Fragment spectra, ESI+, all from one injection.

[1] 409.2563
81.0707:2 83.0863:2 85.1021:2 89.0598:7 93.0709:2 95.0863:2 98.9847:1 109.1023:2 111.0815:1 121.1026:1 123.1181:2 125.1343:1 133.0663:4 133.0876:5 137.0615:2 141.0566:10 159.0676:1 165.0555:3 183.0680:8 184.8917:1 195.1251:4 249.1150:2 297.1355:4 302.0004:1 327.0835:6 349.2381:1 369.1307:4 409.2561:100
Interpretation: Fragments with one fitting formula: 95.0863 C7H11+, 89.0598 C4H9O2+, 83.0863 C6H11+. Commonly read as 89.0598 (polyethylene glycol unit), though other structures fit. No formula scored well. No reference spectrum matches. RT = 5.6 min

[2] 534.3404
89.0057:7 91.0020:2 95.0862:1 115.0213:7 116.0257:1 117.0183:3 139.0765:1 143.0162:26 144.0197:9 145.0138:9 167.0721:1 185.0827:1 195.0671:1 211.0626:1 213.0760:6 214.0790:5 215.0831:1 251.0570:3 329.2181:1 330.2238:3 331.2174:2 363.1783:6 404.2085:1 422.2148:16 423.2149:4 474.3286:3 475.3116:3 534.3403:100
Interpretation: Tentative composition C28H49NNaO7+. Another ion of the same compound would help confirm this. RT = 5.7 min

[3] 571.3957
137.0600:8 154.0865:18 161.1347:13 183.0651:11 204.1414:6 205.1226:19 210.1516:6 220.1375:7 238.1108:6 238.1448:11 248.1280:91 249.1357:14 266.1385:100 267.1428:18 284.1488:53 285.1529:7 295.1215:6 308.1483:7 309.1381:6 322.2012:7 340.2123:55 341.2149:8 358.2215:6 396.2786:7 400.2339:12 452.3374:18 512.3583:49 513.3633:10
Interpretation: Tentative composition C30H55N2O8+. This scan alone may not settle the call. Estimated probability 0.77. RT = 5.7 min.
Fragment ions: 137.0600: C8H9O2+ | 154.0865: C8H12NO2+ | 183.0651: C9H11O4+ | 205.1226: C13H17O2+ | 238.1448: C13H20NO3+ | 248.1280: C14H18NO3+ | 249.1357: C14H19NO3+• | 266.1385: C14H20NO4+ | 284.1488: C14H22NO5+ | 308.1483: C16H22NO5+ | 322.2012: C18H28NO4+ | 340.2123: C18H30NO5+ | 358.2215: C18H32NO6+ | 400.2339: C20H34NO7+ | 452.3374: C26H46NO5+ | 512.3583: C28H50NO7+ (loss of C2H5NO)

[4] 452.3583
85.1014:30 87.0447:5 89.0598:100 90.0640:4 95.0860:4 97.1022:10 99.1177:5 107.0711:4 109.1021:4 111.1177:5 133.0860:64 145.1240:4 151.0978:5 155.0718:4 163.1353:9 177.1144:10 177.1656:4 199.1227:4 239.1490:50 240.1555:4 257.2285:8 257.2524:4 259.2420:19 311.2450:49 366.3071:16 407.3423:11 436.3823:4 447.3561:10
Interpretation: Fragments with one fitting formula: 133.0860 C6H13O3+, 89.0598 C4H9O2+, 85.1014 C6H13+. Commonly read as 133.0860 (polyethylene glycol unit), 89.0598 (polyethylene glycol unit), though other structures fit. Ranked ion formulas (unconfirmed): C23H50NO7+ (score 0.41, explains 49%). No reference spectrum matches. RT = 5.7 min

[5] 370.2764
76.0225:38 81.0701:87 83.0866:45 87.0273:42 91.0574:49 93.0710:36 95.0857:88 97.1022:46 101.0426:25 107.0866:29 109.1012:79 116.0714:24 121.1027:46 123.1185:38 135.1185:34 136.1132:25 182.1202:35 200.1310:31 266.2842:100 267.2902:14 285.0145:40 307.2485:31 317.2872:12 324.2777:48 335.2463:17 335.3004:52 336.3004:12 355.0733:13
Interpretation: Fragments with one fitting formula: 116.0714 C5H10NO2+, 109.1012 C8H13+, 95.0857 C7H11+, 81.0701 C6H9+. No formula scored well. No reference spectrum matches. RT = 5.7 min

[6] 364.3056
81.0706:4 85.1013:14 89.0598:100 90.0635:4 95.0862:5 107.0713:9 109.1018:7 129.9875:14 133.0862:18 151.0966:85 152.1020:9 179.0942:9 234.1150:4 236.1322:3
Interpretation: Tentatively 2-[2-(2-dodecoxyethoxy)ethoxy]ethyl formate, CCCCCCCCCCCCOCCOCCOCCOC=O or a related isomer (C19H38O5, [M+NH4]+). Estimated probability 0.60. RT = 5.7 min.
Fragment ions: 85.1013: C6H13+ | 95.0862: C7H11+ | 109.1018: C8H13+ | 151.0966: C6H15O4+
Candidates for C19H38O5 [M+NH4]+, with the chance of each: 2-[2-(2-dodecoxyethoxy)ethoxy]ethyl formate, CCCCCCCCCCCCOCCOCCOCCOC=O, p=60% | something else, p=40%

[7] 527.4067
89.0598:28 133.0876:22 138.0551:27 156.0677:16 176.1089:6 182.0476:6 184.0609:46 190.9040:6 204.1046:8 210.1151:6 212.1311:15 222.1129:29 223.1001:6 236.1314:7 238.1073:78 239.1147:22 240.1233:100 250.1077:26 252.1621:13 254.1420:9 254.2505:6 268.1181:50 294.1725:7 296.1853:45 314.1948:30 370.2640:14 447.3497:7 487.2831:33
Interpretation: Fragments with one fitting formula: 138.0551 C7H8NO2+, 89.0598 C4H9O2+. Commonly read as 89.0598 (polyethylene glycol unit), though other structures fit. Ranked ion formulas (unconfirmed): C29H55N2O6+ (score 0.19, explains 76%). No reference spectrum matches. RT = 5.7 min

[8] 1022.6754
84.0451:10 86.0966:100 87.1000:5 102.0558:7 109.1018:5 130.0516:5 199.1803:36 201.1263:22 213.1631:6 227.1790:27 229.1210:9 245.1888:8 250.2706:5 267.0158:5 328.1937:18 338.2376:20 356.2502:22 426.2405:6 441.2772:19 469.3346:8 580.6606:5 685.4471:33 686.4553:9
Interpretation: C52H92N7O13+; most likely C52H91N7O13 as [M+H]+. No structure assigned. Class: Peptidomimetics. Estimated probability 0.95. RT = 5.7 min.
Fragment ions: 84.0451: C4H6NO+ | 86.0966: C5H12N+ | 102.0558: C4H8NO2+ | 109.1018: C8H13+ | 199.1803: C11H23N2O+ | 201.1263: C12H15N3+• | 213.1631: C16H21+ | 227.1790: C17H23+ | 328.1937: C9H26N7O6+ | 356.2502: C13H34N5O6+ | 686.4553: C30H64N5O12+
Candidates for C52H91N7O13 [M+H]+, with the chance of each: Surfactin B, CC(C)CCCCCCCCC1CC(=O)NC(CCC(=O)O)C(=O)NC(CC(C)C)C(=O)NC(CC(C)C)C(=O)NC(C(C)C)C(=O)NC(CC(=O)O)C(=O)NC(CC(C)C)C(=O)NC(CC(C)C)C(=O)O1, p=30% | CCC(C)CCCCCCCC1CC(=O)NC(CCC(=O)O)C(=O)NC(CC(C)C)C(=O)NC(CC(C)C)C(=O)NC(C(C)C)C(=O)NC(CC(=O)O)C(=O)NC(CC(C)C)C(=O)NC(CC(C)C)C(=O)O1, p=17% | CCC(C)C1NC(=O)C(CC(C)C)NC(=O)C(CC(=O)O)NC(=O)C(C(C)C)NC(=O)C(CC(C)C)NC(=O)C(CC(C)C)NC(=O)C(CCC(=O)O)NC(=O)CC(CCCCCCCCC(C)C)OC1=O, p=16% | Surfactin, CCCCCCCCCCCC1CC(=O)NC(CCC(=O)O)C(=O)NC(CC(C)C)C(=O)NC(CC(C)C)C(=O)NC(C(C)C)C(=O)NC(CC(=O)O)C(=O)NC(CC(C)C)C(=O)NC(CC(C)C)C(=O)O1, p=9% | something else, p=28%

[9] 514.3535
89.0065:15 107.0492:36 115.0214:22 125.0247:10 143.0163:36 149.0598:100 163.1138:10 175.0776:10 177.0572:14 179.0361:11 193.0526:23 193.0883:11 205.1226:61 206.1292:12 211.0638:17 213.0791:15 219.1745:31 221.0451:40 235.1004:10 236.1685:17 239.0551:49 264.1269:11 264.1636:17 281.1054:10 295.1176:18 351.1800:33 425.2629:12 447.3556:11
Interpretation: The ion is C31H48NO5+. This scan alone may not settle the call. Estimated probability 0.93. RT = 5.7 min.
Fragment ions: 107.0492: C7H7O+ | 149.0598: C9H9O2+ | 177.0572: C13H7N+• | 193.0526: C13H7NO+• | 193.0883: C14H11N+• | 205.1226: C13H17O2+ | 206.1292: C13H18O2+• | 211.0638: C13H9NO2+• | 213.0791: C13H11NO2+• | 219.1745: C15H23O+ | 221.0451: C11H9O5+ | 235.1004: C16H13NO+• | 281.1054: C17H15NO3+•

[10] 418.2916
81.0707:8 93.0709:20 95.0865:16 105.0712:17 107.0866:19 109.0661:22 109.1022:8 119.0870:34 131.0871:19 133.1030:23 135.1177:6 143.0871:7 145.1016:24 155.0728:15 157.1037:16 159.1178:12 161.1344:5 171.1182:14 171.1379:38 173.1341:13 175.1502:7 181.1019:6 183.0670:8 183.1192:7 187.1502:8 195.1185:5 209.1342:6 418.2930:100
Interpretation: Tentative composition C23H41NNaO4+. Another ion of the same compound would help confirm this. RT = 5.7 min

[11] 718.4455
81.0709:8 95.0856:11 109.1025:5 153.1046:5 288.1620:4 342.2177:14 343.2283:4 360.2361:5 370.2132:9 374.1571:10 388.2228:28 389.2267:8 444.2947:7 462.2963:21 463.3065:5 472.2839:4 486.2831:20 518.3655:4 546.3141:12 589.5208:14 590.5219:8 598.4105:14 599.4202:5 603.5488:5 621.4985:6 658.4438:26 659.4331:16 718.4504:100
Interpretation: Fragments with one fitting formula: 95.0856 C7H11+. No formula scored well. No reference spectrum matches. RT = 5.7 min

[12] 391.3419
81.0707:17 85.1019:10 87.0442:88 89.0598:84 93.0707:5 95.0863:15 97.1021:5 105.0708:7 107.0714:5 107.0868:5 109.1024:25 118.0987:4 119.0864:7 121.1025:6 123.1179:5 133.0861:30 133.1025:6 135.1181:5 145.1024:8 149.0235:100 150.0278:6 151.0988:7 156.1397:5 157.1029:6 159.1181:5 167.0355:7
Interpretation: C22H47O5+; most likely C22H46O5 as [M+H]+. No structure assigned. Class: Organooxygen compounds. Estimated probability 0.94. RT = 5.7 min.
Fragment ions: 81.0707: C6H9+ | 85.1019: C6H13+ | 87.0442: C4H7O2+ | 93.0707: C7H9+ | 95.0863: C7H11+ | 97.1021: C7H13+ | 105.0708: C8H9+ | 119.0864: C9H11+ | 123.1179: C9H15+
Candidates for C22H46O5 [M+H]+, with the chance of each: 2-[2-[2-(2-tetradecoxyethoxy)ethoxy]ethoxy]ethanol, CCCCCCCCCCCCCCOCCOCCOCCOCCO, p=27% | something else, p=73%

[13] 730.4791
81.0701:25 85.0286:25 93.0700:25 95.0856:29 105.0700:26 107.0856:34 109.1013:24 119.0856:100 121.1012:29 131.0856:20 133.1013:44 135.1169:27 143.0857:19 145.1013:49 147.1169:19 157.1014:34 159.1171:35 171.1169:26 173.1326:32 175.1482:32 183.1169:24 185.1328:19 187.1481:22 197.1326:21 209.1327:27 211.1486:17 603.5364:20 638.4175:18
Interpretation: Fragments with one fitting formula: 173.1326 C13H17+, 171.1169 C13H15+, 159.1171 C12H15+, 157.1014 C12H13+, 147.1169 C11H15+, 145.1013 C11H13+, 143.0857 C11H11+, 135.1169 C10H15+, 133.1013 C10H13+, 131.0856 C10H11+, 121.1012 C9H13+, 119.0856 C9H11+, 109.1013 C8H13+, 107.0856 C8H11+, 105.0700 C8H9+, 95.0856 C7H11+, 93.0700 C7H9+, 85.0286 C4H5O2+, 81.0701 C6H9+. No formula scored well. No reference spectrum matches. RT = 5.8 min

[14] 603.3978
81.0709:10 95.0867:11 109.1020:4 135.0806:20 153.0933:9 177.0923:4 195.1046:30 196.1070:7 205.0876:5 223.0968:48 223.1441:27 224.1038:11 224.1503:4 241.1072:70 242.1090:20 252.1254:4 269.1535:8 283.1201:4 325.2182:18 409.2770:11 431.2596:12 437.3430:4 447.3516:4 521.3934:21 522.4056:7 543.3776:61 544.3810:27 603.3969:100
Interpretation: Neutral losses: C2H4O2 to 543.3776. Fragments with one fitting formula: 135.0806 C9H11O+, 109.1020 C8H13+. No formula scored well. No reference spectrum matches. RT = 5.8 min

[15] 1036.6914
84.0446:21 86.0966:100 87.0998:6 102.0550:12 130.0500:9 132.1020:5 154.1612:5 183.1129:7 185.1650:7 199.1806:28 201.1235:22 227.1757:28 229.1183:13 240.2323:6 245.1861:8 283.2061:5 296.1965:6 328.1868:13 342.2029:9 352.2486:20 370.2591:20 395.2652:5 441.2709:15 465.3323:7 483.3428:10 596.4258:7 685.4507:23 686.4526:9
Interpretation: C53H94N7O13+; most likely C53H93N7O13 as [M+H]+. No structure assigned. Class: Peptidomimetics. Estimated probability 0.98. RT = 5.8 min.
Fragment ions: 84.0446: C4H6NO+ | 86.0966: C5H12N+ | 102.0550: C4H8NO2+ | 130.0500: C5H8NO3+ | 132.1020: C6H14NO2+ | 183.1129: C9H15N2O2+ | 185.1650: C10H21N2O+ | 199.1806: C11H23N2O+ | 201.1235: C9H17N2O3+ | 227.1757: C12H23N2O2+ | 229.1183: C10H17N2O4+ | 240.2323: C15H30NO+ | 245.1861: C12H25N2O3+ | 283.2061: C20H27O+ | 296.1965: C15H26N3O3+
Candidates for C53H93N7O13 [M+H]+, with the chance of each: CCCCCCCCCCCCC1CC(=O)NC(CCC(=O)O)C(=O)NC(CC(C)C)C(=O)NC(CC(C)C)C(=O)NC(C(C)C)C(=O)NC(CC(=O)O)C(=O)NC(CC(C)C)C(=O)NC(CC(C)C)C(=O)O1, p=7% | Surfactin C, CC(C)CCCCCCCCCC1CC(O)=NC(CCC(=O)O)C(O)=NC(CC(C)C)C(O)=NC(CC(C)C)C(O)=NC(C(C)C)C(O)=NC(CC(=O)O)C(O)=NC(CC(C)C)C(O)=NC(CC(C)C)C(=O)O1, p=6% | CC(C)CCCCCCCCCCC1OC(=O)C(CC(C)C)NC(=O)C(CC(C)C)NC(=O)C(CC(=O)O)NC(=O)C(C(C)C)NC(=O)C(CC(C)C)NC(=O)C(CC(C)C)NC(=O)C(CCC(=O)O)NC1=O, p=4% | something else, p=83%

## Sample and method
Organism or sample type: Zea mays with Bacillus subtilis
Instrument: Q-Exactive
Preparation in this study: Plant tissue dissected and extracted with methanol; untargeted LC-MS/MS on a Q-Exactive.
Extract: methanol
Material: corn plant tissue
Treatment: Bacillus subtilis inoculation
Project: Corn-Bacillus Interaction V
